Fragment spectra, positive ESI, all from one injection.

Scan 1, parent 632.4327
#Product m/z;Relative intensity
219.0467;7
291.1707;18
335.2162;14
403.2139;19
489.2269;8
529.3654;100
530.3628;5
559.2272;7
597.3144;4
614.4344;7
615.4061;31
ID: Best ion formula, uncertain: C33H62NO10+. This scan alone may not settle the call. It comes off at 16.1 min.

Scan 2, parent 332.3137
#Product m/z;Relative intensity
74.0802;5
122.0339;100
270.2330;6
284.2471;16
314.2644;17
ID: Ion formula C19H42NO3+; adduct and structure open. This scan alone may not settle the call. Much of the strong signal is not assigned to this ion. It comes off at 16.2 min.

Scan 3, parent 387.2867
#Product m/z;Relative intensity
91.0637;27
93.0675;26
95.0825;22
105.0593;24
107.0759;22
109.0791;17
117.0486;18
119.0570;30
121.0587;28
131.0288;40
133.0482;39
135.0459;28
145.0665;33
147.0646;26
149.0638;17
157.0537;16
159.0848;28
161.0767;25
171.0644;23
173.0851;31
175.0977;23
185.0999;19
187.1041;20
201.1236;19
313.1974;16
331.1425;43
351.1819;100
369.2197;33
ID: Ion formula C25H39O3+; adduct and structure open. This scan alone may not settle the call. Much of the strong signal is not assigned to this ion. It comes off at 16.3 min.

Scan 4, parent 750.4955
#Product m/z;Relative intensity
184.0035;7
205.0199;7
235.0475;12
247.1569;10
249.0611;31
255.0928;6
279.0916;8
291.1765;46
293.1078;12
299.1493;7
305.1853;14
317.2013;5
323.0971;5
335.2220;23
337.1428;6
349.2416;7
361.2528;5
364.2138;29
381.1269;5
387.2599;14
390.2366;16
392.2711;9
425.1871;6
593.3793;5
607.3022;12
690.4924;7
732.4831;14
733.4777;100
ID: Best ion formula, uncertain: C38H72NO13+. This scan alone may not settle the call. It comes off at 16.4 min.

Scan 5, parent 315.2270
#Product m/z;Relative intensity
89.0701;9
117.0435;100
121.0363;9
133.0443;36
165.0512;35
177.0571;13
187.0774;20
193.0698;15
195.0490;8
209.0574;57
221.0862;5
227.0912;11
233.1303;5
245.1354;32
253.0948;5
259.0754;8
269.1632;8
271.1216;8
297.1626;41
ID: Fragments with one fitting formula: 89.0701 C3H9N2O+. It comes off at 16.4 min.

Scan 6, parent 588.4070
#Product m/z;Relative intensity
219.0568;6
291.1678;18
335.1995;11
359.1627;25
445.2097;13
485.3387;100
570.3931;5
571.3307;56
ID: Best ion formula, uncertain: C31H58NO9+. This scan alone may not settle the call. It comes off at 16.5 min.

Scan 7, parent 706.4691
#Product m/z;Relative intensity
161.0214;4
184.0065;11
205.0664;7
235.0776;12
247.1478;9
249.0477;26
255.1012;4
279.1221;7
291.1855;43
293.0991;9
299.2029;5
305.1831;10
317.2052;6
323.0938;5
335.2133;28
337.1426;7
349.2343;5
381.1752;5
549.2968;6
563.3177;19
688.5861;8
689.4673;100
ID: Best ion formula, uncertain: C36H68NO12+. This scan alone may not settle the call. It comes off at 16.6 min.

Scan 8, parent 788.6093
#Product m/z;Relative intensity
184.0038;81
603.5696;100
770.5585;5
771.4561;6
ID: Best ion formula, uncertain: C44H87NO8P+. This scan alone may not settle the call. It comes off at 16.6 min.

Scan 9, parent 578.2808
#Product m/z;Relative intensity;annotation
163.9210;6;
437.2593;14;
532.2793;8;
535.2621;100;C26H43NNaO7P+•
ID: Best ion formula, uncertain: C28H46NNaO8P+. It comes off at 16.8 min.

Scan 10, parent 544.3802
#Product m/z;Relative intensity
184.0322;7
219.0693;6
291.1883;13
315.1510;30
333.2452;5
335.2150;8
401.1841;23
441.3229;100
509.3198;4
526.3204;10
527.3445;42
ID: Best ion formula, uncertain: C29H54NO8+. This scan alone may not settle the call. It comes off at 16.8 min.

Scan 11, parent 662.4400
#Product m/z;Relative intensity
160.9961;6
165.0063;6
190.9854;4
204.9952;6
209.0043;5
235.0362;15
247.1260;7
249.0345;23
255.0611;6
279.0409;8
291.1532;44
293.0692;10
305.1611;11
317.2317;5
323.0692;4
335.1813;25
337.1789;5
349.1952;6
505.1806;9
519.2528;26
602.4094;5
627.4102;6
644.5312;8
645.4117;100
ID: Best ion formula, uncertain: C34H64NO11+. This scan alone may not settle the call. It comes off at 16.8 min.

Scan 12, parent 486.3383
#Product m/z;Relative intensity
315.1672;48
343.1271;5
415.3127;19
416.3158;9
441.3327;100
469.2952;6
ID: Best ion formula, uncertain: C26H48NO7+. This scan alone may not settle the call. Much of the strong signal is not assigned to this ion. It comes off at 16.8 min.

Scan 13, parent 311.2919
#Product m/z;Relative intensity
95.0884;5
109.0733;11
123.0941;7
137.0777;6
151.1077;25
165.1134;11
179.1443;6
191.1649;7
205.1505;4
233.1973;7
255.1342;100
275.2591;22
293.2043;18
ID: Best ion formula, uncertain: C20H39O2+. Much of the strong signal is not assigned to this ion. It comes off at 17.1 min.

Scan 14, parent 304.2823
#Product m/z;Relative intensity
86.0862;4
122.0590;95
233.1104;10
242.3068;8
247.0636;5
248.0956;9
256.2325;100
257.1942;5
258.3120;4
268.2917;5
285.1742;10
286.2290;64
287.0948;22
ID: Ion formula C17H38NO3+; adduct and structure open. This scan alone may not settle the call. It comes off at 17.1 min.

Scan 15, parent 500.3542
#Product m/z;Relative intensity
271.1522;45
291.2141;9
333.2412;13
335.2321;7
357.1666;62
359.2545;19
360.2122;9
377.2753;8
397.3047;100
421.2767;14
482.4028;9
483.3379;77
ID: Best ion formula, uncertain: C27H50NO7+. This scan alone may not settle the call. Much of the strong signal is not assigned to this ion. It comes off at 17.2 min.

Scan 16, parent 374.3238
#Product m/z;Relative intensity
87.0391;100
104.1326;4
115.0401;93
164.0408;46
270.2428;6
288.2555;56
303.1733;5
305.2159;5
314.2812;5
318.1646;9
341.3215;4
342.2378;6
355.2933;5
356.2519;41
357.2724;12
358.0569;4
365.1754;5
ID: Best ion formula, uncertain: C21H44NO4+. This scan alone may not settle the call. It comes off at 17.2 min.

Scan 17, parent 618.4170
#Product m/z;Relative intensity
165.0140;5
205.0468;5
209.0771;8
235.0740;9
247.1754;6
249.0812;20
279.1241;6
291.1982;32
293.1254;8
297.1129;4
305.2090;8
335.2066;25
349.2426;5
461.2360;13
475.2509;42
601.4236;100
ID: Best ion formula, uncertain: C32H60NO10+. This scan alone may not settle the call. It comes off at 17.2 min.

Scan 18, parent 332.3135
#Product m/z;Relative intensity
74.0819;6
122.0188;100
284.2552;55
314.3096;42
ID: Best ion formula, uncertain: C19H42NO3+. It comes off at 17.3 min.

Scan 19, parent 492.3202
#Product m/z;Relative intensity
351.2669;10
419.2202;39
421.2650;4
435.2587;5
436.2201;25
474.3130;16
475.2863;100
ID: Best ion formula, uncertain: C28H47NO4P+. This scan alone may not settle the call. It comes off at 17.6 min.

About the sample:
Sample origin: Homo sapiens
Instrument: LTQ Orbitrap Velos
Preparation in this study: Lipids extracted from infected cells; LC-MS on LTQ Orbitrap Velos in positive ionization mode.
Time: 60 h post-infection
Material: cells
Treatment: icSARS-CoV delta ORF6 mutant infection
Strain: 2B4
Method: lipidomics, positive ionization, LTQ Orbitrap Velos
Dose: MOI 5
Project: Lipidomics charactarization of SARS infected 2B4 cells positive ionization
